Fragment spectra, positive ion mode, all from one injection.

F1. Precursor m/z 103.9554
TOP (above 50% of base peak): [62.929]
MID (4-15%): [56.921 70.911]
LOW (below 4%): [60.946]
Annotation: Reads as inorganic or metal-containing ion. Observed at 703 s.

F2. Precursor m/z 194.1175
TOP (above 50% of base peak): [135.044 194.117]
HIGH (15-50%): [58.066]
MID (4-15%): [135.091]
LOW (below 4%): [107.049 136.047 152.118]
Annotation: Tentatively (4-carboxyphenyl)methyl-trimethylazanium, C[N+](C)(C)Cc1ccc(C(=O)O)cc1 (C11H16NO2, [M]+). Observed at 707 s.
Ranked candidates for C11H16NO2 [M]+: (4-carboxyphenyl)methyl-trimethylazanium, C[N+](C)(C)Cc1ccc(C(=O)O)cc1: 0.57 | (3-carboxyphenyl)methyl-trimethylazanium, C[N+](C)(C)Cc1cccc(C(=O)O)c1: 0.06 | something else: 0.37
Assigned peaks: 194.117 precursor | 135.044 C8H7O2+ | 107.049 C7H7O+ | 58.066 C3H8N+

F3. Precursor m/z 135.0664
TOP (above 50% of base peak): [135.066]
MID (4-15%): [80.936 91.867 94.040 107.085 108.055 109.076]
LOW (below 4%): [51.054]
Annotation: Ion formula C6H7N4+; adduct and structure open. Observed at 553 s.

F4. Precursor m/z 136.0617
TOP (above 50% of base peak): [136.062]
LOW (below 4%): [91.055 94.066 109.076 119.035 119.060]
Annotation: Ion formula C5H6N5+; adduct and structure open. Observed at 704 s.

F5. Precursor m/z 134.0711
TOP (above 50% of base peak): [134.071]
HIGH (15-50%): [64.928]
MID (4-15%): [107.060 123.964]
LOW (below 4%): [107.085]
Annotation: Ion formula C7H8N3+; adduct and structure open. Observed at 553 s.

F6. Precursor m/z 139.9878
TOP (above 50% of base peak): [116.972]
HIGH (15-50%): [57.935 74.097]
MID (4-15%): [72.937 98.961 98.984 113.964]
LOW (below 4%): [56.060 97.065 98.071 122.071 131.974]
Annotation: Reads as inorganic or metal-containing ion. Observed at 536 s.

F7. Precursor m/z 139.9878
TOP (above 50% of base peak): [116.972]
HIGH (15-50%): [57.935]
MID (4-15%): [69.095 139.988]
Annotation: Reads as inorganic or metal-containing ion. A better scan would help confirm this. Observed at 596 s.

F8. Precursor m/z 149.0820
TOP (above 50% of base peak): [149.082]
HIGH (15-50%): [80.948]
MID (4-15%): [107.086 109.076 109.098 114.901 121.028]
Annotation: Ion formula C7H9N4+; adduct and structure open. A better scan would help confirm this. Observed at 544 s.

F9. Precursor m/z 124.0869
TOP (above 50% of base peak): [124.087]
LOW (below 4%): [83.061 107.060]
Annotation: Ion formula C6H10N3+; adduct and structure open. A better scan would help confirm this. Observed at 611 s.
Assigned peaks: 124.087 precursor | 107.060 C6H7N2+ | 83.061 C4H7N2+

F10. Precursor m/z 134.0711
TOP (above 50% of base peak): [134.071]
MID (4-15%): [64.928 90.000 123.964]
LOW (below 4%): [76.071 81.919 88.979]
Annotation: Ion formula C7H8N3+; adduct and structure open. A better scan would help confirm this. Observed at 522 s.

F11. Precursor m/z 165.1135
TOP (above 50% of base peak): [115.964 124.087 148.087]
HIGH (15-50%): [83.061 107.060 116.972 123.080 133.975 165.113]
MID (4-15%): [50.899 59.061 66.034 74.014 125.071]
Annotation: Best ion formula, uncertain: C8H13N4+. Observed at 522 s.
Assigned peaks: 165.113 precursor | 148.087 C8H10N3+ | 124.087 C6H10N3+ | 107.060 C6H7N2+ | 83.061 C4H7N2+ | 66.034 C4H4N+ | 59.061 C2H7N2+

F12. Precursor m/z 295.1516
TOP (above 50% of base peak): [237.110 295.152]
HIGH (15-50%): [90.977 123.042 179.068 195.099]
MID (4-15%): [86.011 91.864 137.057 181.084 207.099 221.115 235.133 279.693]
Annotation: Ion C14H24NaO5+, likely [M+Na]+ of C14H24O5; structure open. Observed at 536 s.
Ranked candidates for C14H24O5 [M+Na]+: CC(CC1COC(C)(C)O1)C1OC(C)(C)OC1C=O: 0.10 | CC=CC1OC(C)(C)OC1C(O)C1COC(C)(C)O1: 0.05 | something else: 0.85
Assigned peaks: 295.152 precursor | 237.110 C11H18NaO4+ | 235.133 C14H19O3+ | 221.115 C11H18NaO3+ | 207.099 C10H16NaO3+ | 195.099 C9H16NaO3+ | 181.084 C8H14NaO3+ | 179.068 C8H12NaO3+ | 137.057 C6H10NaO2+ | 123.042 C5H8NaO2+

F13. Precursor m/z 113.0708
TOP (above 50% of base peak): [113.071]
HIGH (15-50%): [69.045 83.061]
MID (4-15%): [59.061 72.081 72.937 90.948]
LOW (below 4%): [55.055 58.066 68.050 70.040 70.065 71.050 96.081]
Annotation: Ion C5H9N2O+, likely [M+H]+ of C5H8N2O; structure open. Observed at 707 s.
Ranked candidates for C5H8N2O [M+H]+: OCCn1ccnc1: 0.17 | something else: 0.83
Assigned peaks: 113.071 precursor | 83.061 C4H7N2+ | 70.065 C4H8N+ | 69.045 C3H5N2+ | 68.050 C4H6N+ | 59.061 C2H7N2+ | 58.066 C3H8N+ | 55.055 C4H7+

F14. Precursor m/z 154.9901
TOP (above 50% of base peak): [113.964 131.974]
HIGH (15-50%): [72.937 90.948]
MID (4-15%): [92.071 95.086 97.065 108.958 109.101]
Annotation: Reads as inorganic or metal-containing ion. Observed at 527 s.

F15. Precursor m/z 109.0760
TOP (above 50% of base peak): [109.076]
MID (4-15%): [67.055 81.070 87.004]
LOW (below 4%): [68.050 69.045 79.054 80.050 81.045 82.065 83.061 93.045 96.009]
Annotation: Ion C6H9N2+, likely [M+H]+ of C6H8N2; structure open. Observed at 563 s.

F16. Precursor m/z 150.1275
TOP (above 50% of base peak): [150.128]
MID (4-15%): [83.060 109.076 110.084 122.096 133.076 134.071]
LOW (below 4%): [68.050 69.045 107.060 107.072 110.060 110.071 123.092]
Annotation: Ion formula C10H16N+; adduct and structure open. Observed at 708 s.

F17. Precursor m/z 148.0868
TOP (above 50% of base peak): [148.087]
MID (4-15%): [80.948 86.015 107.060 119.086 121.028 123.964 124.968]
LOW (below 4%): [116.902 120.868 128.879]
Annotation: Ion formula C8H10N3+; adduct and structure open. A better scan would help confirm this. Observed at 544 s.

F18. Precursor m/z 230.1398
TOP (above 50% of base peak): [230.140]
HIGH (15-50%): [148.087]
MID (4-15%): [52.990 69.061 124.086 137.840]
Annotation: Best ion formula, uncertain: C12H16N5+. Observed at 543 s.
Assigned peaks: 230.140 precursor | 148.087 C8H10N3+ | 124.086 C6H10N3+

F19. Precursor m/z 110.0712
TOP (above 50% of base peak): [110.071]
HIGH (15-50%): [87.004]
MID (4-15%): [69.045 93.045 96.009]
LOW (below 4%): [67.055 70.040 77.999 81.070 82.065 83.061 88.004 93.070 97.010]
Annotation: Ion C5H8N3+, likely [M+H]+ of C5H7N3; structure open. Observed at 548 s.

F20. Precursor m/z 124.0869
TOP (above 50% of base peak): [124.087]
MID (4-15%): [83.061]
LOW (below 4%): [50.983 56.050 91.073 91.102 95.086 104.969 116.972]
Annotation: Best ion formula, uncertain: C6H10N3+. Observed at 580 s.

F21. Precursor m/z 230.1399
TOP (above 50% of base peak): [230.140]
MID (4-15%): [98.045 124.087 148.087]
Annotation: Best ion formula, uncertain: C12H16N5+. Observed at 705 s.
Assigned peaks: 230.140 precursor | 148.087 C8H10N3+ | 124.087 C6H10N3+

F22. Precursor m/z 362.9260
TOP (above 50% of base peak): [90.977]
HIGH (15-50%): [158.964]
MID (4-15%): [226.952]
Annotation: Reads as salt cluster ion (C5H5O10Na6+). Observed at 710 s.

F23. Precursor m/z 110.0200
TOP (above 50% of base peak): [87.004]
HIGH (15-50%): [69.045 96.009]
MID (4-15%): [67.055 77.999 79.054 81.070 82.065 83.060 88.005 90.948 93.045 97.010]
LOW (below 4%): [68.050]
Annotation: Unknown. Observed at 552 s.

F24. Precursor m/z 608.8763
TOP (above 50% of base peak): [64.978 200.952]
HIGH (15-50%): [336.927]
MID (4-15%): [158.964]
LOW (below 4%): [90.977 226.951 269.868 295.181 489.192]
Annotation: Reads as inorganic or metal-containing ion. Observed at 709 s.

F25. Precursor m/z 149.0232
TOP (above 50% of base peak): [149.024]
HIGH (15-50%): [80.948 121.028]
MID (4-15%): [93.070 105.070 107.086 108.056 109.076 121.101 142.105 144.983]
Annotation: Best ion formula, uncertain: C8H5O3+. Observed at 536 s.

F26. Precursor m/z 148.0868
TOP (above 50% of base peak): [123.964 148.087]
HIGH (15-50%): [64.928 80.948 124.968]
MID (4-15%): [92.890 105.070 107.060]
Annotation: Best ion formula, uncertain: C8H10N3+. Some main peaks are unassigned, so the spectrum may be mixed. Observed at 705 s.

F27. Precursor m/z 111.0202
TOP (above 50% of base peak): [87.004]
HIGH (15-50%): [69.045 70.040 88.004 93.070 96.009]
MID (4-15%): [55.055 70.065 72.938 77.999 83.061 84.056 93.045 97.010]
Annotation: Unknown. Observed at 551 s.

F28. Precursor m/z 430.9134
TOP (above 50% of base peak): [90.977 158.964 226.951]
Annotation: Reads as salt cluster ion (C6H6O12Na7+). Observed at 708 s.

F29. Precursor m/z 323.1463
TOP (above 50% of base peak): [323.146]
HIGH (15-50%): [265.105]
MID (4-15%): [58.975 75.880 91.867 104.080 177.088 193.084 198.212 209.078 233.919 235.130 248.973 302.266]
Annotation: Best ion formula, uncertain: C15H24NaO6+. Observed at 704 s.
Assigned peaks: 323.146 precursor | 265.105 C12H18NaO5+ | 235.130 C12H20NaO3+ | 209.078 C9H14NaO4+ | 193.084 C9H14NaO3+ | 177.088 C9H14NaO2+

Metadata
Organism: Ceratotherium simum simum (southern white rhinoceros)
Mass spectrometer: Q Exactive
Latitude and longitude as deposited: 32.88 N, 117.23 W
Health: healthy
Method: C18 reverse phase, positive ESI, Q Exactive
Setting: zoo
Extract: methanol-water (1:1)
Material: feces
Sex: female
Study: SD Zoo - Rhino fecal samples 2019
